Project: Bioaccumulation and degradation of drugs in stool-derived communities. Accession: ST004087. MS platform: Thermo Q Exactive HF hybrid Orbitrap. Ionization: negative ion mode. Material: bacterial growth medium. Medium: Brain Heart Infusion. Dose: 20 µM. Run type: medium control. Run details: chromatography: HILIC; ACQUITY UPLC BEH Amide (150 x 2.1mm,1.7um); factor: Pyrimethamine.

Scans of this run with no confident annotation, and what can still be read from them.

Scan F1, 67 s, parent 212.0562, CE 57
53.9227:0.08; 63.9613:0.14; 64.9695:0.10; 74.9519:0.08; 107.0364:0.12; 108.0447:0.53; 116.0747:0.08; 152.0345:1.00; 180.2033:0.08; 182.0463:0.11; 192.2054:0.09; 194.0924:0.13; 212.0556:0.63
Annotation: Mass differences fit C2H4O2 to 152.0345. Formula candidates: C9H10NO5- 0.97. Top candidate: [M-H]- of C9H11NO5. Under C9H10NO5-: fragment formulas: 182.0463 C8H8NO4-, 152.0345 C7H6NO3-, 108.0447 C6H6NO-. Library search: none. The spectrum may be mixed.

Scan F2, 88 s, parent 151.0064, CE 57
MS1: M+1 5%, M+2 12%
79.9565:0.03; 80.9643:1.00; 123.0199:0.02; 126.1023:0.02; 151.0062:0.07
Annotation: C4H7O4S-; most likely C4H8O4S as [M-H]-. No structure assigned.
Possible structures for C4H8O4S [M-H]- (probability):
- 3-oxobutane-1-sulfonic acid, CC(=O)CCS(=O)(=O)O 0.10
- C=C(CO)CS(=O)(=O)O (in silico) 0.07
- other 0.83
Fragment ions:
- 151.0062: C4H7O4S- (precursor)
- 80.9643: HO3S- loss of C4H6O

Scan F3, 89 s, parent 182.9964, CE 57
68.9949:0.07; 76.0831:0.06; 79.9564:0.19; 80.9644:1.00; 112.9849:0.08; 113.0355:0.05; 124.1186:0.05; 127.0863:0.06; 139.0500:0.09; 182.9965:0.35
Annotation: Formula candidates: C4H7O6S- 0.28. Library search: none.

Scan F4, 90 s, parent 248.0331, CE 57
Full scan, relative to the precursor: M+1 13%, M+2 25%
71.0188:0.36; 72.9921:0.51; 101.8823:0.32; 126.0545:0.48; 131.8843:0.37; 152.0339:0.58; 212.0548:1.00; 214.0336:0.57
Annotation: Tentative composition C9H11ClNO5-. This scan alone may not settle the call.
Fragment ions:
- 212.0548: C9H10NO5- loss of HCl
- 152.0339: C7H6NO3- loss of C2H5ClO2
- 126.0545: C6H8NO2- loss of C3H3ClO3
- 72.9921: C2HO3- loss of C7H10ClNO2

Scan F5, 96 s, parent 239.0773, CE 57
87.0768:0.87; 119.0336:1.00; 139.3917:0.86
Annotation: Tentative composition C8H15O8-. This scan alone may not settle the call. Some main peaks are unassigned, so the spectrum may be mixed.

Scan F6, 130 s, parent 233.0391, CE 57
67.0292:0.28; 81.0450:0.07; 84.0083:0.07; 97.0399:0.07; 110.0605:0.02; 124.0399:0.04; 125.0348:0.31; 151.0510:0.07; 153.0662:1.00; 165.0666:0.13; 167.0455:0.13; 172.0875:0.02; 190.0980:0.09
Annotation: Formula candidates: C11H9N2O2S- 0.54. Top candidate: [M-H]- of C11H10N2O2S. Under C11H9N2O2S-: assigned ions: 151.0510 C7H7N2O2-, 125.0348 C5H5N2O2-, 97.0399 C4H5N2O-, 84.0083 C3H2NO2-, 81.0450 C4H5N2-, 67.0292 C3H3N2-. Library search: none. The spectrum may be mixed.

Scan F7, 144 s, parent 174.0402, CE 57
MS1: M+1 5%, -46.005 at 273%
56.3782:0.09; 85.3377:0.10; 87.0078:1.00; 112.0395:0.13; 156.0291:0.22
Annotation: The ion is C6H8NO5-.
Fragment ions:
- 156.0291: C6H6NO4- loss of H2O
- 112.0395: C5H6NO2- loss of CH2O3
- 87.0078: C3H3O3- loss of C3H5NO2

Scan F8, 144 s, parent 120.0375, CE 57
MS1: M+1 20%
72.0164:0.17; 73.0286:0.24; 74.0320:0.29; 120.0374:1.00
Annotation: The ion is C4H7O4-. The selected precursor is its M+1 isotope peak.

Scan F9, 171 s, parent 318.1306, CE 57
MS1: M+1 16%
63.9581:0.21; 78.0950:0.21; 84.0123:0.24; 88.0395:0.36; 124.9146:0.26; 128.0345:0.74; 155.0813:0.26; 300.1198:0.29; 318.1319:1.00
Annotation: Tentative composition C12H20N3O7-.
Possible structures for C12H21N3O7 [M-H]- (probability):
- gamma-glutamyl-meso-diaminopimelic acid, NC(CCCC(NC(=O)CCC(N)C(=O)O)C(=O)O)C(=O)O 0.46
- other 0.54
Fragment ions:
- 318.1319: C12H20N3O7- (precursor)
- 300.1198: C12H18N3O6- loss of H2O
- 155.0813: C7H11N2O2- loss of C5H9NO5
- 128.0345: C5H6NO3- loss of C7H14N2O4
- 88.0395: C3H6NO2-

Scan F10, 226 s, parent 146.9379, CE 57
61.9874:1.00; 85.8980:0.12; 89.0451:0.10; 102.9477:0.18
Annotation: Likely inorganic or metal-containing ion. The spectrum may be mixed.
